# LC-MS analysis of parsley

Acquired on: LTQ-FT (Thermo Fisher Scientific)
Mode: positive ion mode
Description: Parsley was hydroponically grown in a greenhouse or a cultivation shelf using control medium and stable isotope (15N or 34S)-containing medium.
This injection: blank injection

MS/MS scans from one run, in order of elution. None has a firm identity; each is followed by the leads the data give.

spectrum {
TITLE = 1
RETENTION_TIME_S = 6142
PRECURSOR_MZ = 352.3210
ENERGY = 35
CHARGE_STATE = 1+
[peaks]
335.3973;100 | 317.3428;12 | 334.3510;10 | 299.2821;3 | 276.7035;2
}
Composition C22H42NO2+; not identified further. A better scan would help confirm this. Much of the strong signal is not assigned to this ion.

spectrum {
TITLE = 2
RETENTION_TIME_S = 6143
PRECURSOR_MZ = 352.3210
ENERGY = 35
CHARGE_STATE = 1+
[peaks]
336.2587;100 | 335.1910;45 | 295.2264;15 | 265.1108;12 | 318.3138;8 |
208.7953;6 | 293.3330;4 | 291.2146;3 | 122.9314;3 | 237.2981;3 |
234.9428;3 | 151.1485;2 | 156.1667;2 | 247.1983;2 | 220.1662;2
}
Composition C22H42NO2+; not identified further. A better scan would help confirm this. Much of the strong signal is not assigned to this ion.

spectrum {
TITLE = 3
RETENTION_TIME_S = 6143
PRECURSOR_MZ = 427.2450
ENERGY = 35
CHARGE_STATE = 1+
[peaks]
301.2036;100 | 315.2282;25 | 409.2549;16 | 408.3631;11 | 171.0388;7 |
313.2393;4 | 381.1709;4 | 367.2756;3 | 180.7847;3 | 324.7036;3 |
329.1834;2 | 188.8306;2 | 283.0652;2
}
No formula scored well. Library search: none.

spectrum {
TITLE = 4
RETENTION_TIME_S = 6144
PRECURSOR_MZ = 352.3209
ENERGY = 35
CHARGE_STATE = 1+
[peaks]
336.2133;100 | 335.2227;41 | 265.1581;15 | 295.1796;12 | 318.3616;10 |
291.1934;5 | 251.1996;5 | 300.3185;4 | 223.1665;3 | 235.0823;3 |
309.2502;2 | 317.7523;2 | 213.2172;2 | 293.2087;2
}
Ion formula probably C22H42NO2+. Much of the strong signal is not assigned to this ion.

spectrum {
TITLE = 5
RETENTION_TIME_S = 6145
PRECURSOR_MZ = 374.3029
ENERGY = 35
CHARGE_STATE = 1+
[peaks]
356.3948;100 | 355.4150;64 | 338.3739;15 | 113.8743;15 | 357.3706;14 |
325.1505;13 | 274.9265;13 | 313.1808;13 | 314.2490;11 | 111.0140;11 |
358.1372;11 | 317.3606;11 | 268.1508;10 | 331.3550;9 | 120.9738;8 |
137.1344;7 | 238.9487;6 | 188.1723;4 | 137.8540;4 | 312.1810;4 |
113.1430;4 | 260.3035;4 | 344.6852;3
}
Composition C22H41NNaO2+; not identified further. This ion alone may not settle the call. Much of the strong signal is not assigned to this ion.

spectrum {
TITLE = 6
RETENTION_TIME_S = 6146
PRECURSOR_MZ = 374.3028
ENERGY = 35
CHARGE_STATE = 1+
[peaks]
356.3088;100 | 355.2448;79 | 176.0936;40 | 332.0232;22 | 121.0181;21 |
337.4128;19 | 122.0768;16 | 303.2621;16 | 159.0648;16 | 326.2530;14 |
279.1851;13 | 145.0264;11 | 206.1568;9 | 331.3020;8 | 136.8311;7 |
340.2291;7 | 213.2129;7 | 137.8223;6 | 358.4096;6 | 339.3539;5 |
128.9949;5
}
Composition C22H41NNaO2+; not identified further. This ion alone may not settle the call. Much of the strong signal is not assigned to this ion.

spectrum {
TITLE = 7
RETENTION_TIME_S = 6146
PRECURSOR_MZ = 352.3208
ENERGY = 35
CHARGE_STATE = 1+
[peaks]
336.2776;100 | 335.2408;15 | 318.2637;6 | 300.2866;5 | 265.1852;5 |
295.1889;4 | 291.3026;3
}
Composition C22H42NO2+; not identified further. A better scan would help confirm this. Much of the strong signal is not assigned to this ion.

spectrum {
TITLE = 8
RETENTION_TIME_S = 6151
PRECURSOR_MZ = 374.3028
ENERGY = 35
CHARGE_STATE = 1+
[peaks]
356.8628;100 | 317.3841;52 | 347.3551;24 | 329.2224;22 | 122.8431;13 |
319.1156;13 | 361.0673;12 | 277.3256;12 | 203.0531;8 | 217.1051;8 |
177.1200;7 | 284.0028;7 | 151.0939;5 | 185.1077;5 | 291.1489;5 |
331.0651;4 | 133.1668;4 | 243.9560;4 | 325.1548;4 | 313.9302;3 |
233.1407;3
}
Composition C22H41NNaO2+; not identified further. This ion alone may not settle the call. Much of the strong signal is not assigned to this ion.

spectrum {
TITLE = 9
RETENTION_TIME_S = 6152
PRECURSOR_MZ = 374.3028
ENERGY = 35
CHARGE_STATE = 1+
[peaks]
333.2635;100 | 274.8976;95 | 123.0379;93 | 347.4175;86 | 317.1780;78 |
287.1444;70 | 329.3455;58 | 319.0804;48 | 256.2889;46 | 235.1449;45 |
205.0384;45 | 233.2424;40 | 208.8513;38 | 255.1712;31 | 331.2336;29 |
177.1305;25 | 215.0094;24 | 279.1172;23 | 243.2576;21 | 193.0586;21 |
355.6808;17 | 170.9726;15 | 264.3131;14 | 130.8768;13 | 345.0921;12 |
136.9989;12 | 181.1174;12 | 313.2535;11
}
Composition C22H41NNaO2+; not identified further. This ion alone may not settle the call. Much of the strong signal is not assigned to this ion.

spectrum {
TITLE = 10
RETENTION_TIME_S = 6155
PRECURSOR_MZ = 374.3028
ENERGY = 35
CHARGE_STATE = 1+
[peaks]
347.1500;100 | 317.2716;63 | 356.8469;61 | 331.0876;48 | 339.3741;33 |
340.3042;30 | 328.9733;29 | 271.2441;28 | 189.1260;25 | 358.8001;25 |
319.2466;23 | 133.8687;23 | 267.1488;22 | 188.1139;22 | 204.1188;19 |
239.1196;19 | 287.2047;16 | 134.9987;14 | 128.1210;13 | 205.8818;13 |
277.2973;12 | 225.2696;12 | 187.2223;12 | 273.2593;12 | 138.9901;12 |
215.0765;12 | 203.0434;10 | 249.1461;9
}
Composition C22H41NNaO2+; not identified further. This ion alone may not settle the call. Much of the strong signal is not assigned to this ion.

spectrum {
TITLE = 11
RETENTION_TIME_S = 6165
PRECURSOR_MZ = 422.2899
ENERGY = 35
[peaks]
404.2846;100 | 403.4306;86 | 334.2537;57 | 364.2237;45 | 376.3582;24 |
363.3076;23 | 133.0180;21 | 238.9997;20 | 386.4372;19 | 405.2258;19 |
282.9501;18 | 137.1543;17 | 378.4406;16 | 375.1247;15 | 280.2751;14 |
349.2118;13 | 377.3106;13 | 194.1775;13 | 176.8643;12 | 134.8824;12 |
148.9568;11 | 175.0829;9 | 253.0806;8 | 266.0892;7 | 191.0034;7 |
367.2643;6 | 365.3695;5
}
Ion formula probably C24H40NO5+. Much of the strong signal is not assigned to this ion.

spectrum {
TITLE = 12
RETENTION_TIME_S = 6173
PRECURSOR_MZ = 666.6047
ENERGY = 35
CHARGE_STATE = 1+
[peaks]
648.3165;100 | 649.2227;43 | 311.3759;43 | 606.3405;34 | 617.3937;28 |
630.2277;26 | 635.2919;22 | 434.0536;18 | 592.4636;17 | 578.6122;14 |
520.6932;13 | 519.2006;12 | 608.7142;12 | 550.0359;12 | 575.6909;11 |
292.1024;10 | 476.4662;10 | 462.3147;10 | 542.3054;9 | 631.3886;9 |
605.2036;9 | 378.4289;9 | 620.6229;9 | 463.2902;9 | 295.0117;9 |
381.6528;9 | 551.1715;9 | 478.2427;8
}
Ion formula probably C41H80NO5+. A better scan would help confirm this. Much of the strong signal is not assigned to this ion.

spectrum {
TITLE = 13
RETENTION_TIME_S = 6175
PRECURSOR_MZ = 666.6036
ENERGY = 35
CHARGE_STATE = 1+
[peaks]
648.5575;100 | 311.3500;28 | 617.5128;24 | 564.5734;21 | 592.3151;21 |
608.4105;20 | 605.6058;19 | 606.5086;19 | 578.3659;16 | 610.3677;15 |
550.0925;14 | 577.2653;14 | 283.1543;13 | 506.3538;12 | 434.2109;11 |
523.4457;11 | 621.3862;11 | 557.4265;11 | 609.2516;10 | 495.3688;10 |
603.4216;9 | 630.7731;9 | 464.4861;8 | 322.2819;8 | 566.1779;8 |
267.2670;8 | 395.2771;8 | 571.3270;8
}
Ion formula probably C41H80NO5+. A better scan would help confirm this. Much of the strong signal is not assigned to this ion.

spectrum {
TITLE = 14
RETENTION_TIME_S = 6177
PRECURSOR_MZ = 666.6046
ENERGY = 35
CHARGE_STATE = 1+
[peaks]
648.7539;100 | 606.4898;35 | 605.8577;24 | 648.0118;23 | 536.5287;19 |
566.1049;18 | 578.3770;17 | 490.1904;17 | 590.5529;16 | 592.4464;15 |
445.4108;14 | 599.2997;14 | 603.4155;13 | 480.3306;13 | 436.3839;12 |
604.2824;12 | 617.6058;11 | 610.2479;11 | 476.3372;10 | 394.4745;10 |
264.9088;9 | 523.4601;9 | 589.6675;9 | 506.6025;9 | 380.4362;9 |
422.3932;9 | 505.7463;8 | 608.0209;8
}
Ion formula probably C41H80NO5+. A better scan would help confirm this. Much of the strong signal is not assigned to this ion.

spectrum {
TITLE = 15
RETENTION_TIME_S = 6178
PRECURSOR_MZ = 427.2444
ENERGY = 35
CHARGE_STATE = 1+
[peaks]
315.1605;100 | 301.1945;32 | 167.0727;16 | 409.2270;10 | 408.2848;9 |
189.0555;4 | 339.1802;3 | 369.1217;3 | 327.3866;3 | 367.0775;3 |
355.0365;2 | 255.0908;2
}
Ranked ion formulas (unconfirmed): C24H36NaO5+ 0.09. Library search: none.

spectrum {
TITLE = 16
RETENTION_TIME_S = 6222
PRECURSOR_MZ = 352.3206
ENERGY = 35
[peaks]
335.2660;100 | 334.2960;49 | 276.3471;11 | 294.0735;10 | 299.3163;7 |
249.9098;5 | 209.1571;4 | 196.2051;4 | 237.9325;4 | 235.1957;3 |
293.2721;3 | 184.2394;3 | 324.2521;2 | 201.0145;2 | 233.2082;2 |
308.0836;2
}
Ion formula probably C22H42NO2+. Much of the strong signal is not assigned to this ion.

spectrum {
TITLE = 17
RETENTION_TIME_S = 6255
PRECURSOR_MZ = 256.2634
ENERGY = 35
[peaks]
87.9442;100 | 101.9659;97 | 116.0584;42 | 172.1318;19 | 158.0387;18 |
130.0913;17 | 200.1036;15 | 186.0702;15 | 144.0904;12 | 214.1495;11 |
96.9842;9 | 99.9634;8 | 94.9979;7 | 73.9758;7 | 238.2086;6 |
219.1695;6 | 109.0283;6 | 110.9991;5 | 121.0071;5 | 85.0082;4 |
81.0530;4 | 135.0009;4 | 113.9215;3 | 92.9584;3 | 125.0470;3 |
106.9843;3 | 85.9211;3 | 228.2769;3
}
Ion formula probably C16H34NO+. Much of the strong signal is not assigned to this ion.

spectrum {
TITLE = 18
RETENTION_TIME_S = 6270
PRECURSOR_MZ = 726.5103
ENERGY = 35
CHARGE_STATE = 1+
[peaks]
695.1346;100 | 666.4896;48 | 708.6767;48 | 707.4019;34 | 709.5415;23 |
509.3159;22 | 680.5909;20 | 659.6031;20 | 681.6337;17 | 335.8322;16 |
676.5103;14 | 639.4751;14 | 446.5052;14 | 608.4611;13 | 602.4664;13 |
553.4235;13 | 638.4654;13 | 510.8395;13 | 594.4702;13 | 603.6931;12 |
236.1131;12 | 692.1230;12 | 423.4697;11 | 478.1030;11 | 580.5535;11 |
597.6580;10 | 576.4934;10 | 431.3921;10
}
Precursor loses C2H4O2 to 666.4896, C5H8O4 to 594.4702. No formula scored well. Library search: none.

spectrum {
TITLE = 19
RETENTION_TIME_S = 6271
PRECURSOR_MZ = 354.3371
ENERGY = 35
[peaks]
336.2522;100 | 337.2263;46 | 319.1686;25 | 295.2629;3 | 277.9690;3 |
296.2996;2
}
Ion formula probably C22H44NO2+. A better scan would help confirm this. Much of the strong signal is not assigned to this ion.
